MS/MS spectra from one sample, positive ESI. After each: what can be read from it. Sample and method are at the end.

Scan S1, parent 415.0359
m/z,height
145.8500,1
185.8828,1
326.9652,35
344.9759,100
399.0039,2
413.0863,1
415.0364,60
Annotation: Likely inorganic or metal-containing ion. Retention time: 53.8 min.

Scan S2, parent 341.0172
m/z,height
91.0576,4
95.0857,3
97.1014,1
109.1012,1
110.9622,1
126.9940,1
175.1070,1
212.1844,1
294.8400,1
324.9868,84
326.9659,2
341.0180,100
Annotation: Formula candidates: C14H14ClN2O2S2+ (75% of fragment height). If right, neutral C14H13ClN2O2S2, [M+H]+. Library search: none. Retention time: 54.0 min.

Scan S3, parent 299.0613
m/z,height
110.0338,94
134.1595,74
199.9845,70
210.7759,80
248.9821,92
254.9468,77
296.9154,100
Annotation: Likely inorganic or metal-containing ion. Retention time: 54.0 min.

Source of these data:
Species: Mus musculus
Mass spectrometer: LTQ Orbitrap Velos
Study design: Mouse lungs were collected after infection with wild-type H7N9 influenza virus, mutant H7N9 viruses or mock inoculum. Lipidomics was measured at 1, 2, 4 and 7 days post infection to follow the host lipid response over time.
Sample metadata: material: lung; method: lipidomics LC-MS/MS positive mode, LTQ Orbitrap Velos; time: 1 days; treatment: mock infection (PBS)
Dataset: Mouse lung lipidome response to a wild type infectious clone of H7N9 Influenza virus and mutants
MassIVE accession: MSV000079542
